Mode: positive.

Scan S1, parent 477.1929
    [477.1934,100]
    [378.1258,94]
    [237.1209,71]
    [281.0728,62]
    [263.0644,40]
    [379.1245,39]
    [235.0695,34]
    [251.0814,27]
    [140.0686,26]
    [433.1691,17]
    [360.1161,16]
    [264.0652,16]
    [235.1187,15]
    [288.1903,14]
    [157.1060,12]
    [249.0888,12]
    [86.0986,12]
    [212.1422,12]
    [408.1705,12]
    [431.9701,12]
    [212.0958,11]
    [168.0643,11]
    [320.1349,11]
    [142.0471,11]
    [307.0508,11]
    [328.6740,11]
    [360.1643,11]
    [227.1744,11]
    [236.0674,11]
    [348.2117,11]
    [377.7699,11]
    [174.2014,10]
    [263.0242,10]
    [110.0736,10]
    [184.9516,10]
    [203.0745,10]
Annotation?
Likely formula C20H30N4O8 ([M+Na]+, ion C20H30N4NaO8+). This scan alone may not settle the call. (p = 0.83). RT = 2.5 min.
Ranked candidates for C20H30N4O8 [M+Na]+: CC(C)C(NC(=O)C1CCCN1C(=O)C(CCC(=O)O)NC(=O)C1CCC(=O)N1)C(=O)O (in silico), p=0.17 | something else, p=0.83

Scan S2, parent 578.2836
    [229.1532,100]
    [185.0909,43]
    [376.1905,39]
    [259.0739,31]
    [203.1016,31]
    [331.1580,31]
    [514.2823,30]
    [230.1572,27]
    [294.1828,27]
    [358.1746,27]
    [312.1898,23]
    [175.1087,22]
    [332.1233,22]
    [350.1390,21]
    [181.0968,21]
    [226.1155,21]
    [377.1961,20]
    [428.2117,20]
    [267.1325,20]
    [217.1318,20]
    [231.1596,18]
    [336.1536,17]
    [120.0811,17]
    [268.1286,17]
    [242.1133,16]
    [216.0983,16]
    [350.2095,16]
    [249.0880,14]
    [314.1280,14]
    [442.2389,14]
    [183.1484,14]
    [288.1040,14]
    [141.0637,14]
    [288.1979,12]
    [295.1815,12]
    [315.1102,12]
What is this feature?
Likely formula C24H43N5O9S ([M+H]+, ion C24H44N5O9S+). This scan alone may not settle the call. (p = 0.81). RT = 2.6 min

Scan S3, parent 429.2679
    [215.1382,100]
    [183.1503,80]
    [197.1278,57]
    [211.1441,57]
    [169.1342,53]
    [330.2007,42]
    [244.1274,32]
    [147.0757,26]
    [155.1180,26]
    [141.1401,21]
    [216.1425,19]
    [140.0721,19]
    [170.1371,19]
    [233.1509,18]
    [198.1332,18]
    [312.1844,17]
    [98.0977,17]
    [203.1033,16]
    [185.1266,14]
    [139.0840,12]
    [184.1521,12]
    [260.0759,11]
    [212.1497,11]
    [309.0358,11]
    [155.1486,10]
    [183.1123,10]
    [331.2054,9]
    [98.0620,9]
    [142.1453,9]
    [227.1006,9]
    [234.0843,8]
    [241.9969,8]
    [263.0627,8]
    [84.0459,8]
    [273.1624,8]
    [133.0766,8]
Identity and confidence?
Composition C20H37N4O6+; not identified further. Class: Polypeptides. This scan alone may not settle the call. (p = 0.91). RT = 2.7 min

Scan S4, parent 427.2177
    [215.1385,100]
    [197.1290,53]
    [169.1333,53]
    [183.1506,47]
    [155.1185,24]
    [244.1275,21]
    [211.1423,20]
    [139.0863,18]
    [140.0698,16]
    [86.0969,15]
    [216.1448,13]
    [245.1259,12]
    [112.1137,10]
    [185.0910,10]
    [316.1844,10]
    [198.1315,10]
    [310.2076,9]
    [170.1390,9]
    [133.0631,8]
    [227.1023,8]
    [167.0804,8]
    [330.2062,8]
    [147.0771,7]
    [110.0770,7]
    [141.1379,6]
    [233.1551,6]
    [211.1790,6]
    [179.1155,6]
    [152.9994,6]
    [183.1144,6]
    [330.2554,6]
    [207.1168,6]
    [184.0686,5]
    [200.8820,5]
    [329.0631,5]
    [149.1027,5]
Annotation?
Fragments: 215.1385 C10H19N2O3+, 197.1290 C10H17N2O2+, 183.1506 C10H19N2O+, 169.1333 C9H17N2O+. Ion formula probably C19H31N4O7+. (p = 0.82). RT = 2.7 min

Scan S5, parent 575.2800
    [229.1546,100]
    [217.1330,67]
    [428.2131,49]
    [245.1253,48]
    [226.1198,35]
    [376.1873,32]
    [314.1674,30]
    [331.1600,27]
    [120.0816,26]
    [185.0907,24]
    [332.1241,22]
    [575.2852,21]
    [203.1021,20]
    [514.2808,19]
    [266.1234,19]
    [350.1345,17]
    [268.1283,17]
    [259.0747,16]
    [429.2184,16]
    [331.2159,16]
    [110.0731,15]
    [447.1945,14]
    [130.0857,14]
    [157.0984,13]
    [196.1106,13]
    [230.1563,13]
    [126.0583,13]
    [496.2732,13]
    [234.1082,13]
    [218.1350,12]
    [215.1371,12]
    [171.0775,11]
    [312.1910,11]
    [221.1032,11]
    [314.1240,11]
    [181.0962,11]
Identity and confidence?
Assigned ions: 245.1253 C9H17N4O4+, 229.1546 C11H21N2O3+, 226.1198 C10H16N3O3+. Tentatively NC(=O)CCC(NC(=O)C1CCCN1C(=O)C1CCCN1C(=O)C(N)Cc1ccccc1)C(=O)NC(CO)C(=O)O or a related isomer (C27H38N6O8, [M+H]+). Class: Polypeptides. (p = 0.54). RT = 2.8 min.
Ranked candidates for C27H38N6O8 [M+H]+: NC(=O)CCC(NC(=O)C1CCCN1C(=O)C1CCCN1C(=O)C(N)Cc1ccccc1)C(=O)NC(CO)C(=O)O, p=0.54 | something else, p=0.46

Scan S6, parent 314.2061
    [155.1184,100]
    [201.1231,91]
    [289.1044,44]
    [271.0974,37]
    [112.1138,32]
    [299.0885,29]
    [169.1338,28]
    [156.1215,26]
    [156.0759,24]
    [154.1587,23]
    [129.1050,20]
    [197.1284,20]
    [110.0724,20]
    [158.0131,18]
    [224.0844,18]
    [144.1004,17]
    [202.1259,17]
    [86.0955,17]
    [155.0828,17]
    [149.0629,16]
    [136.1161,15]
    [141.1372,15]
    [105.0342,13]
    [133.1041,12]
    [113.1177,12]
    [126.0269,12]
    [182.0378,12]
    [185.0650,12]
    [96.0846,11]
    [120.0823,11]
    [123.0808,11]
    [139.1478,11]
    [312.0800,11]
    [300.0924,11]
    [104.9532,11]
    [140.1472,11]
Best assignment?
Ion formula probably C15H28N3O4+. This scan alone may not settle the call. RT = 3.2 min

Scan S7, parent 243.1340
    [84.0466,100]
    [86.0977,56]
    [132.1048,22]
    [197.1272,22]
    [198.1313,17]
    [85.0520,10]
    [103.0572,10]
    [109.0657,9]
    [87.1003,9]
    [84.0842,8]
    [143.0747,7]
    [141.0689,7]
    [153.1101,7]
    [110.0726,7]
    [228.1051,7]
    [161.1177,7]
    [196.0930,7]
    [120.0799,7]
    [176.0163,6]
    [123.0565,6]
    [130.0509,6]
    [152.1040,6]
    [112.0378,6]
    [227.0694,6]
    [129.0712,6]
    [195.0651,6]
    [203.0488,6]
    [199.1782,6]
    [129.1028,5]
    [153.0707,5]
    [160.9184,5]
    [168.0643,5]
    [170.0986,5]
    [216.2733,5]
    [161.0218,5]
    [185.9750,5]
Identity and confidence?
Ion formula probably C11H19N2O4+. Class: Carboxylic acids and derivatives. (p = 0.61). RT = 3.2 min.
Ranked candidates for C11H18N2O4 [M+H]+: Pyroglutamylleucine, CC(C)CC(NC(=O)C1CCC(=O)N1)C(=O)O, p=0.31 | PyroglutamylIsoleucine, CCC(C)C(NC(=O)C1CCC(=O)N1)C(=O)O, p=0.04 | something else, p=0.65

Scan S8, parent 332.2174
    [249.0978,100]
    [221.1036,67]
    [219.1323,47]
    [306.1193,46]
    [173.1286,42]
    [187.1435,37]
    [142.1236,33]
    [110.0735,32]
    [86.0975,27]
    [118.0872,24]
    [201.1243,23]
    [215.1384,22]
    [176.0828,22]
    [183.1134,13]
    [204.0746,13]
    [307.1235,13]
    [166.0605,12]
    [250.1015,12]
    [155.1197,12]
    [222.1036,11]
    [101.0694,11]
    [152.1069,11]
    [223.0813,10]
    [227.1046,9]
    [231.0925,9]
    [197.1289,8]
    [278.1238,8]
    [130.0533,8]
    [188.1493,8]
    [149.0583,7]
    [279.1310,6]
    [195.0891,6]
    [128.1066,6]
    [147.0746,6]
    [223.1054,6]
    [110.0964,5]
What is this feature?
Fragments: 219.1323 C9H19N2O4+, 187.1435 C9H19N2O2+, 173.1286 C8H17N2O2+, 142.1236 C8H16NO+. Likely formula C15H29N3O5 ([M+H]+, ion C15H30N3O5+). (p = 0.97). RT = 3.3 min

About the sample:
Instrument: maxis
Preparation in this study: Untargeted reversed-phase C18 HRLC-MS/MS on a Bruker maxis instrument.
This injection: medium: CA-MHB; run type: medium control
Data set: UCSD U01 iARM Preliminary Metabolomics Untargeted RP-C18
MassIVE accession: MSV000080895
